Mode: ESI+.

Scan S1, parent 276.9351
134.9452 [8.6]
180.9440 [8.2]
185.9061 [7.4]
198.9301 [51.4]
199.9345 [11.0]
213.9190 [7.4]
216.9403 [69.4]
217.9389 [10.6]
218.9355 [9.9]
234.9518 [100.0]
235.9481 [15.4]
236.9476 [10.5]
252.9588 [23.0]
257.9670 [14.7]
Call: Likely inorganic or metal-containing ion. Confidence 0.80. It comes off at 435 s.

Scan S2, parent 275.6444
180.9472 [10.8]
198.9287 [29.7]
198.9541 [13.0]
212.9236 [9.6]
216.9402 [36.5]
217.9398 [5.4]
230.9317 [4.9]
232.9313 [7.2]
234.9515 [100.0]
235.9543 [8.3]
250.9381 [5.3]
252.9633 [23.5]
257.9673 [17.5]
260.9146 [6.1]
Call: Likely inorganic or metal-containing ion. Confidence 0.80. It comes off at 341 s.

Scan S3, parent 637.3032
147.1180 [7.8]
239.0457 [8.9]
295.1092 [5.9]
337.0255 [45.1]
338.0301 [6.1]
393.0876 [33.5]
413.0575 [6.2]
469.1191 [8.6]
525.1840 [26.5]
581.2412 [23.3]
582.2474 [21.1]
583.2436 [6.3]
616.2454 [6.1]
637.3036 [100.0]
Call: Tentative composition C33H51O8P2+. Confidence 0.58. It comes off at 578 s.
Peak assignments: m/z 147.1180 C11H15+; m/z 393.0876 C15H23O8P2+; m/z 413.0575 C17H19O8P2+; m/z 469.1191 C21H27O8P2+; m/z 525.1840 C25H35O8P2+; m/z 581.2412 C29H43O8P2+; m/z 637.3036 C33H51O8P2+ (precursor)
Candidates for C33H50O8P2 [M+H]+, with the chance of each: CC(C)(C)c1ccc(OP2(=O)OCC3(CO2)COP(=O)(Oc2ccc(C(C)(C)C)cc2C(C)(C)C)OC3)c(C(C)(C)C)c1 (0.47); not listed (0.53)

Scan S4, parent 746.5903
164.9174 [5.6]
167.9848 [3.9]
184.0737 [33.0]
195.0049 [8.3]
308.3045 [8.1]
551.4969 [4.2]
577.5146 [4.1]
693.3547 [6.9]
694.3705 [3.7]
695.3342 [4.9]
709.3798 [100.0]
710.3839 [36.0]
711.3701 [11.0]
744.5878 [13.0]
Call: Tentative composition C41H82N2O7P+. The selected precursor is its M+1 isotope peak. It comes off at 694 s.

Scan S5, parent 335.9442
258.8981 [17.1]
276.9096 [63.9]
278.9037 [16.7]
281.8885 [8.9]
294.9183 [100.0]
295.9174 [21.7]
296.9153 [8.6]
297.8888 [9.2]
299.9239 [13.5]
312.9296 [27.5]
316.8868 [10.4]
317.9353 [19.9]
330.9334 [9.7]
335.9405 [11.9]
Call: Likely inorganic or metal-containing ion. Confidence 0.80. It comes off at 787 s.

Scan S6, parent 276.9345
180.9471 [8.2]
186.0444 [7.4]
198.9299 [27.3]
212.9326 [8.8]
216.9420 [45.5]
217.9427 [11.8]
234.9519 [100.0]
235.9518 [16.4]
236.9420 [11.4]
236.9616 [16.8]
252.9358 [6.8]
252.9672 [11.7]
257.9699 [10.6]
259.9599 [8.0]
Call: Likely inorganic or metal-containing ion. Confidence 0.80. It comes off at 447 s.

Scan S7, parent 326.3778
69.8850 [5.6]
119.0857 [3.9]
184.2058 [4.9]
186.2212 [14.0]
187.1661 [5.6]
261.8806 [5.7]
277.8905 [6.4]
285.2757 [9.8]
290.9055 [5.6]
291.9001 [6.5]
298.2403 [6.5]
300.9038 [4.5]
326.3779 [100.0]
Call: Tentatively Didecyl-dimethylammonium, CCCCCCCCCC[N+](C)(C)CCCCCCCCCC or a related isomer (C22H48N, [M]+). It comes off at 503 s.

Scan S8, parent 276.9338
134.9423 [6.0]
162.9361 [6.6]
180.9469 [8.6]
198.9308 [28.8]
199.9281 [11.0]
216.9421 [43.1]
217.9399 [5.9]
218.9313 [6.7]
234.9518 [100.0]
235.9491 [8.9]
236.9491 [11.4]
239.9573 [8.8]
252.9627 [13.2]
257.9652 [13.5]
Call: Likely inorganic or metal-containing ion. Confidence 0.80. It comes off at 432 s.

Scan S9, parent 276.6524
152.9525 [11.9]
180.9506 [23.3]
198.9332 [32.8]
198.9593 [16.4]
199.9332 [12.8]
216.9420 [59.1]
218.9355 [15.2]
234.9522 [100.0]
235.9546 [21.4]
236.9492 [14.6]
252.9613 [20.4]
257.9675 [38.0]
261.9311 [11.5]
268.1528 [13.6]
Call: Likely inorganic or metal-containing ion. Confidence 0.80. It comes off at 397 s.

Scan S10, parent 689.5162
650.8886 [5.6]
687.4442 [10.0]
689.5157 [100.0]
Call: Tentative composition C38H74O8P+. This scan alone may not settle the call. It comes off at 665 s.

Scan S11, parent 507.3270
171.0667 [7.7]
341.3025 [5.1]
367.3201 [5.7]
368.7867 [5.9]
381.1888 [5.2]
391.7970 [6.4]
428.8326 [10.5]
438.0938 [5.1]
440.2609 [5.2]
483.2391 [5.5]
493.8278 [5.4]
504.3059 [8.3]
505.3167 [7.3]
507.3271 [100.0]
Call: Tentative composition C29H47O7+. This scan alone may not settle the call. It comes off at 465 s.

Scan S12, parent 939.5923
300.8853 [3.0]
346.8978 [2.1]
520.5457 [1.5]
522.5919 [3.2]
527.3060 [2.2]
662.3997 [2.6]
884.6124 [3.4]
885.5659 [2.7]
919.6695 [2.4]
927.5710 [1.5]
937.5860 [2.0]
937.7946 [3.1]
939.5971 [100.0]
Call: Tentative composition C56H84NaO10+. This scan alone may not settle the call. It comes off at 692 s.

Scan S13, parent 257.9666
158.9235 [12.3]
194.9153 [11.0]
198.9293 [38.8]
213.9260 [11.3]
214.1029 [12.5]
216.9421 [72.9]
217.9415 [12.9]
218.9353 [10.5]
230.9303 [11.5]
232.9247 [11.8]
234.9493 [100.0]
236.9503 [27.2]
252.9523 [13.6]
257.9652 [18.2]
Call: Likely inorganic or metal-containing ion. This scan alone may not settle the call. Confidence 0.78. It comes off at 801 s.

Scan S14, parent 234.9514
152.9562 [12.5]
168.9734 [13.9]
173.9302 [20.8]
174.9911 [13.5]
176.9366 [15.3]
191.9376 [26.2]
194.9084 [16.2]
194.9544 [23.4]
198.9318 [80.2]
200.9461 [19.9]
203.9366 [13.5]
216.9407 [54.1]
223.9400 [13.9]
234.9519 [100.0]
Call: Precursor loses H2O to 216.9407, 2 H2O to 198.9318. It comes off at 800 s.

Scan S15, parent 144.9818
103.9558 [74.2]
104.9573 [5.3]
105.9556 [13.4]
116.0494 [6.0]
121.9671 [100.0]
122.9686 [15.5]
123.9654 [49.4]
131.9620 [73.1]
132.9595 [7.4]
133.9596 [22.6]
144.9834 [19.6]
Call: Likely inorganic or metal-containing ion. Confidence 0.80. It comes off at 725 s.

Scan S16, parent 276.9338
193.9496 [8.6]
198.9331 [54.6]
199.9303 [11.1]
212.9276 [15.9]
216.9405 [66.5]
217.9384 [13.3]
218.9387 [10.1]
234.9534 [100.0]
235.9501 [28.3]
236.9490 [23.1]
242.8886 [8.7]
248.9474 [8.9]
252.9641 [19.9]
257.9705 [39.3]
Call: Likely inorganic or metal-containing ion. Confidence 0.80. It comes off at 424 s.

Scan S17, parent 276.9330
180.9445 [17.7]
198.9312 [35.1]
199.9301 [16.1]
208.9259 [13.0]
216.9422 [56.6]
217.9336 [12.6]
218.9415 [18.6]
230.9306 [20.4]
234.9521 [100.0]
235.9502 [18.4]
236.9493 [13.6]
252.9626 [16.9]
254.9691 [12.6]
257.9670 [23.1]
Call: Likely inorganic or metal-containing ion. Confidence 0.80. It comes off at 445 s.

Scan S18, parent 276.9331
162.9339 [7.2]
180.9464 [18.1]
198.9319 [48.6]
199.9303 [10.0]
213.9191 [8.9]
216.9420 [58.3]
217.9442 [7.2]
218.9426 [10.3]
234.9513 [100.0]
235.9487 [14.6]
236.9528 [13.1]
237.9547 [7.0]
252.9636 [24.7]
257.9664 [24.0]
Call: Likely inorganic or metal-containing ion. Confidence 0.80. It comes off at 808 s.

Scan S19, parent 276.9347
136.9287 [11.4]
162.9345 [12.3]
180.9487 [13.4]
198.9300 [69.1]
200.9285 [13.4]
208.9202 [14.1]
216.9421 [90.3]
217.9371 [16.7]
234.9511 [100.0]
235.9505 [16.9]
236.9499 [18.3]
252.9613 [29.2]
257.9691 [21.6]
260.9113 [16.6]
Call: Likely inorganic or metal-containing ion. Confidence 0.80. It comes off at 418 s.

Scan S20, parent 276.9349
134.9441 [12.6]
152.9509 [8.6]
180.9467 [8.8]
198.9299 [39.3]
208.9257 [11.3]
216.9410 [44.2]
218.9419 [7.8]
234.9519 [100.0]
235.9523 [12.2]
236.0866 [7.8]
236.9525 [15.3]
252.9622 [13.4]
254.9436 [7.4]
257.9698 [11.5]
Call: Likely inorganic or metal-containing ion. Confidence 0.80. It comes off at 352 s.

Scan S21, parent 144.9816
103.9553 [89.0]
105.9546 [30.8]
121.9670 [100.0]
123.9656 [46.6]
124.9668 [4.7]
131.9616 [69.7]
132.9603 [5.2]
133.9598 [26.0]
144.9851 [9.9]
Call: Likely inorganic or metal-containing ion. Confidence 0.80. It comes off at 748 s.

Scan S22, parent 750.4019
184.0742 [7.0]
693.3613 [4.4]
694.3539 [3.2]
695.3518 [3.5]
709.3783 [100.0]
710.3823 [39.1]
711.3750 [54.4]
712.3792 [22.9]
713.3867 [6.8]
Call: Tentative formulas, best first: C46H56NO8+ (75% of fragment height). It comes off at 715 s.

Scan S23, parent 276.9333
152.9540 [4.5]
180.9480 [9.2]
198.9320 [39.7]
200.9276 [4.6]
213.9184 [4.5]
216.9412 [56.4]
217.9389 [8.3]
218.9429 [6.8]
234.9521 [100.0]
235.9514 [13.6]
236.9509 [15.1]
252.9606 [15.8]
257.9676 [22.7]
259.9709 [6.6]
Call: Likely inorganic or metal-containing ion. Confidence 0.80. It comes off at 790 s.

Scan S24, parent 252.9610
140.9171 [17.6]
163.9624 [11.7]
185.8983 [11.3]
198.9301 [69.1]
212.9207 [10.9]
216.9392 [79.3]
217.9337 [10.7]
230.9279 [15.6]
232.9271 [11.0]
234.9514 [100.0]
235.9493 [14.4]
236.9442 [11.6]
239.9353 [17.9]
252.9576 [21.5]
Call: Likely inorganic or metal-containing ion. This scan alone may not settle the call. Confidence 0.78. It comes off at 805 s.

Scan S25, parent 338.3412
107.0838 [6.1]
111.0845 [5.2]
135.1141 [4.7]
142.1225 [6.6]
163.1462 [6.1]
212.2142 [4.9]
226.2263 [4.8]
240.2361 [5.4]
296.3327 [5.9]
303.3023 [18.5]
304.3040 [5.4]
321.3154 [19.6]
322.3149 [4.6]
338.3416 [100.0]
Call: Likely the lipid FA 22:1 amide (C22H43NO, [M+H]+). It comes off at 664 s.

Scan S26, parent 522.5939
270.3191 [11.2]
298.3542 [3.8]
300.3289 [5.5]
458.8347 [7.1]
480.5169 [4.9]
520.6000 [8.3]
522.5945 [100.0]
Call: Tentative composition C36H76N+. This scan alone may not settle the call. It comes off at 748 s.

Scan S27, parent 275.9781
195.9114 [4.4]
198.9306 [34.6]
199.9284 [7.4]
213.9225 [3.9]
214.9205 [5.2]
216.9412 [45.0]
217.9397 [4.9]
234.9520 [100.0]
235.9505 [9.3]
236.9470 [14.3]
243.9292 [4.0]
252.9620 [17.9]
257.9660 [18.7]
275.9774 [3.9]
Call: Likely inorganic or metal-containing ion. Confidence 0.80. It comes off at 777 s.

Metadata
Mass spectrometer: maXis
Preparation in this study: Tooth scrapings extracted with 2:1:1 methanol-acetonitrile-water, sonicated, dried, redissolved in 80% methanol; UPLC Kinetex C18, maXis Q-TOF, positive ESI, m/z 50-2000, data-dependent MS/MS.
This injection: method: C18 reversed-phase UPLC, maXis Q-TOF, positive ESI; time: day 14 (visit 2); clinical group: chronic periodontitis
Study: Periodontitis
